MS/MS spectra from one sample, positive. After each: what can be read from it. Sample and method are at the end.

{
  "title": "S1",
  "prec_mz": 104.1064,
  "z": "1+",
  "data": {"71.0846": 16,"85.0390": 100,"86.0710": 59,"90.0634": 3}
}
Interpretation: Ion formula C5H14NO+; adduct and structure open. This scan alone may not settle the call. Much of the strong signal is not assigned to this ion. Retention 111 s.

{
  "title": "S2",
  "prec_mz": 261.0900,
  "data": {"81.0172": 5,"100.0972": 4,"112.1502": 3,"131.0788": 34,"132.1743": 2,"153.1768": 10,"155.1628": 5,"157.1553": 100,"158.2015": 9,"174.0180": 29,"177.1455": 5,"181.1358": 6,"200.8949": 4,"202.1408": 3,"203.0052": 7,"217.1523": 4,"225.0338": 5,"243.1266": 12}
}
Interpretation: Best ion formula, uncertain: C8H18N2NaO4S+. This scan alone may not settle the call. Much of the strong signal is not assigned to this ion. Retention 112 s.

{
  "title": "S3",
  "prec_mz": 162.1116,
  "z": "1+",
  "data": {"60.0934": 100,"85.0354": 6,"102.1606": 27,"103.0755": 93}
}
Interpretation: Best ion formula, uncertain: C7H16NO3+. This scan alone may not settle the call. Much of the strong signal is not assigned to this ion. Retention 113 s.

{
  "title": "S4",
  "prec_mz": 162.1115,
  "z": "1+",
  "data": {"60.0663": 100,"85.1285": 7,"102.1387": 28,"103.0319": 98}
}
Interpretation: Ion formula C7H16NO3+; adduct and structure open. This scan alone may not settle the call. Much of the strong signal is not assigned to this ion. Retention 116 s.

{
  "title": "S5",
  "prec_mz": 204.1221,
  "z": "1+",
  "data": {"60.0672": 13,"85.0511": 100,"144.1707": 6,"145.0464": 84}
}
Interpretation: Ion formula C9H18NO4+; adduct and structure open. This scan alone may not settle the call. Retention 118 s.

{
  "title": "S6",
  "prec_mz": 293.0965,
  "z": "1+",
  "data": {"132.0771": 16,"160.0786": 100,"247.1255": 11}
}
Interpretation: Ion formula C10H17N2O8+; adduct and structure open. This scan alone may not settle the call. Much of the strong signal is not assigned to this ion. Retention 119 s.

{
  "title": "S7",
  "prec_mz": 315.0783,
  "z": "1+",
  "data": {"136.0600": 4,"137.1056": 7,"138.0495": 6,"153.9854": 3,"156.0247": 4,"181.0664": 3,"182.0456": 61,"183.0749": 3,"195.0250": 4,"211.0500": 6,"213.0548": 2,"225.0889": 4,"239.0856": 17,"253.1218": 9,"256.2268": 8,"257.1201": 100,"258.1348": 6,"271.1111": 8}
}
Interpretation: Ion formula C10H16N2NaO8+; adduct and structure open. This scan alone may not settle the call. Much of the strong signal is not assigned to this ion. Retention 120 s.

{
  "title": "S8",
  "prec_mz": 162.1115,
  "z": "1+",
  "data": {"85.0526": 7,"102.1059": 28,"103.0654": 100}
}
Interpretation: Best ion formula, uncertain: C7H16NO3+. This scan alone may not settle the call. Much of the strong signal is not assigned to this ion. Retention 121 s.

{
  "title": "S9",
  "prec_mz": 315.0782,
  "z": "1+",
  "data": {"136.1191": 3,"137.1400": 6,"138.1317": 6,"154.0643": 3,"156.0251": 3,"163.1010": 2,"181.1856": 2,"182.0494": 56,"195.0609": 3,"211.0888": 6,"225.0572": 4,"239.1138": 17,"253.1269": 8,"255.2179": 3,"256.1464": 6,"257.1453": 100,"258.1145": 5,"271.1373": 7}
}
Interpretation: Best ion formula, uncertain: C10H16N2NaO8+. This scan alone may not settle the call. Much of the strong signal is not assigned to this ion. Retention 176 s.

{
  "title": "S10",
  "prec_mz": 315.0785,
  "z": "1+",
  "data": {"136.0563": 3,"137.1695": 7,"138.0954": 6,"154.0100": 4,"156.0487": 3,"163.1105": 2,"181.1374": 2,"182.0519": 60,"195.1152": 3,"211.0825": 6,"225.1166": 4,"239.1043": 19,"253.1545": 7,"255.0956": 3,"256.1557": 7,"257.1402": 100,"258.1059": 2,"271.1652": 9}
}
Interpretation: Best ion formula, uncertain: C10H16N2NaO8+. This scan alone may not settle the call. Much of the strong signal is not assigned to this ion. Retention 202 s.

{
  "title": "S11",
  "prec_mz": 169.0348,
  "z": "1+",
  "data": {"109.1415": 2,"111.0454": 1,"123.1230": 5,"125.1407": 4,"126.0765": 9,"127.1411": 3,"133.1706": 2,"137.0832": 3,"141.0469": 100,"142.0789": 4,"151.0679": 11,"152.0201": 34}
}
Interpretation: Best ion formula, uncertain: C5H5N4O3+. This scan alone may not settle the call. Much of the strong signal is not assigned to this ion. Retention 234 s.

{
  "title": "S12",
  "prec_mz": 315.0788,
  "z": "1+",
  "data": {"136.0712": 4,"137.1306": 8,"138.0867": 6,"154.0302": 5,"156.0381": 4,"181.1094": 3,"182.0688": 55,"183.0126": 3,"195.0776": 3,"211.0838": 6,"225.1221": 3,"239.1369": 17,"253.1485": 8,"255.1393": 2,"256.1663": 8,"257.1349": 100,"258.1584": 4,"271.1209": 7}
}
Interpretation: Best ion formula, uncertain: C10H16N2NaO8+. This scan alone may not settle the call. Much of the strong signal is not assigned to this ion. Retention 265 s.

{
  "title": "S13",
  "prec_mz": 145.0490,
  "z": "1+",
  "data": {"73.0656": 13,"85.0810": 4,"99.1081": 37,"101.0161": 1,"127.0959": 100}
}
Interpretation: Best ion formula, uncertain: C6H9O4+. Much of the strong signal is not assigned to this ion. Retention 284 s.

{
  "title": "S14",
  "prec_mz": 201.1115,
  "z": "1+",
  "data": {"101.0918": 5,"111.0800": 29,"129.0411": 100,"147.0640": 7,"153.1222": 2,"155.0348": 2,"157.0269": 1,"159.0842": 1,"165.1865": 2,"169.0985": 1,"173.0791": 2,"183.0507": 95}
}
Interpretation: Best ion formula, uncertain: C10H17O4+. This scan alone may not settle the call. Much of the strong signal is not assigned to this ion. Retention 291 s.

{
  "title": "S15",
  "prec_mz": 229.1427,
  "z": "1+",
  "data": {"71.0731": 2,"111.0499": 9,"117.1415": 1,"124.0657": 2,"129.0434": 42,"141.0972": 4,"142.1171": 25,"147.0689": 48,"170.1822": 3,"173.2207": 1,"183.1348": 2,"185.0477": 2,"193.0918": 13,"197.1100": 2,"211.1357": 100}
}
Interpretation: Best ion formula, uncertain: C12H21O4+. This scan alone may not settle the call. Much of the strong signal is not assigned to this ion. Retention 293 s.

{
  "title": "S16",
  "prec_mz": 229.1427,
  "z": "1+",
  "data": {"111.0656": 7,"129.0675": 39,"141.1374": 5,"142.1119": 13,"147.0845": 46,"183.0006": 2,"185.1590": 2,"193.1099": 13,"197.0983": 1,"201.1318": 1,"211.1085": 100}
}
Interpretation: Best ion formula, uncertain: C12H21O4+. This scan alone may not settle the call. Much of the strong signal is not assigned to this ion. Retention 329 s.

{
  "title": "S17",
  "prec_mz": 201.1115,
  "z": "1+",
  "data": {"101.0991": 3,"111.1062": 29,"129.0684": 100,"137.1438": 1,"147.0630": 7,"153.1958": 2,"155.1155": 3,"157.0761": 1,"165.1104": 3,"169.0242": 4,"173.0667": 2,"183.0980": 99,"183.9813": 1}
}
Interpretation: Best ion formula, uncertain: C10H17O4+. This scan alone may not settle the call. Retention 329 s.

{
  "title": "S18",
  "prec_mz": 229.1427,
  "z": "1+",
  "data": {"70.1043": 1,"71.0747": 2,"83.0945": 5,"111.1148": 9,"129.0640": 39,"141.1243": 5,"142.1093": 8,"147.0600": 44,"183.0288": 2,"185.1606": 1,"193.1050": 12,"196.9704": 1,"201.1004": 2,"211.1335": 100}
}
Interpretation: Best ion formula, uncertain: C12H21O4+. This scan alone may not settle the call. Retention 360 s.
Annotated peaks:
- m/z 211.1335 C12H19O3+ (H2O lost)

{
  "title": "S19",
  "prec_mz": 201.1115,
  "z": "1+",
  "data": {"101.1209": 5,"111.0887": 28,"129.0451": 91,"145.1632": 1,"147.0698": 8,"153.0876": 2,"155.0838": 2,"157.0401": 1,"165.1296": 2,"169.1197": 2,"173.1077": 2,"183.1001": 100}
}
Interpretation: Best ion formula, uncertain: C10H17O4+. This scan alone may not settle the call. Much of the strong signal is not assigned to this ion. Retention 383 s.

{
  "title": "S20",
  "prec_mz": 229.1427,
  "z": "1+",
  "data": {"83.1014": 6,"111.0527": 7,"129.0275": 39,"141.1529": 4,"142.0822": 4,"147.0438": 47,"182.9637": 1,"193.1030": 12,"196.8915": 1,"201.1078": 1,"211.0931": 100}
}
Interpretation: Best ion formula, uncertain: C12H21O4+. This scan alone may not settle the call. Much of the strong signal is not assigned to this ion. Retention 397 s.

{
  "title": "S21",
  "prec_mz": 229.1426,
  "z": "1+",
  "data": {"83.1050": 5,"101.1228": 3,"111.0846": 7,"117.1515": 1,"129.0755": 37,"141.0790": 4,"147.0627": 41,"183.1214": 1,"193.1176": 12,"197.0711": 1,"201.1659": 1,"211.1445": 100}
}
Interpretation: Best ion formula, uncertain: C12H21O4+. This scan alone may not settle the call. Much of the strong signal is not assigned to this ion. Retention 426 s.

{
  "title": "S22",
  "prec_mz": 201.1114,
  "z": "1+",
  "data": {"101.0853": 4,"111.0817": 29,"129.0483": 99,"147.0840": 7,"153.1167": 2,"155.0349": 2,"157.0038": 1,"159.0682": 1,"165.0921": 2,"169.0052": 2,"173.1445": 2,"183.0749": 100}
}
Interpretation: Best ion formula, uncertain: C10H17O4+. This scan alone may not settle the call. Much of the strong signal is not assigned to this ion. Retention 426 s.

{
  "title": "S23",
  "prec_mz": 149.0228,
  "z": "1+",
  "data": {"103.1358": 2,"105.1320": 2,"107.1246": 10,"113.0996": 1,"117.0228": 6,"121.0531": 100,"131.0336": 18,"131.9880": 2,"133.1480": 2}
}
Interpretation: Best ion formula, uncertain: C8H5O3+. This scan alone may not settle the call. Much of the strong signal is not assigned to this ion. Retention 427 s.

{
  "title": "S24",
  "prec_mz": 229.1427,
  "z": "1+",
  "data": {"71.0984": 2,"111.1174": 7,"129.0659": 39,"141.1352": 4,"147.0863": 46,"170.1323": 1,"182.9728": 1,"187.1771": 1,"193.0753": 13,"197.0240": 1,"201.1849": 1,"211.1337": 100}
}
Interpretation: Best ion formula, uncertain: C12H21O4+. This scan alone may not settle the call. Retention 447 s.
Annotated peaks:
- m/z 111.1174 C8H15+ (C4H6O4 lost)
- m/z 211.1337 C12H19O3+ (H2O lost)

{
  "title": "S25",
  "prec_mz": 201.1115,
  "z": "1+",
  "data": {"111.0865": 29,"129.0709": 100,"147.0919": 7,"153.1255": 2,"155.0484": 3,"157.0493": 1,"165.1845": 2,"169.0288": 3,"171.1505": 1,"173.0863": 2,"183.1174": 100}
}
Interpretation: Best ion formula, uncertain: C10H17O4+. This scan alone may not settle the call. Much of the strong signal is not assigned to this ion. Retention 448 s.

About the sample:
Organism: Homo sapiens
MS platform: LTQ Orbitrap Velos (Thermo Scientific)
Material: maternal plasma
Data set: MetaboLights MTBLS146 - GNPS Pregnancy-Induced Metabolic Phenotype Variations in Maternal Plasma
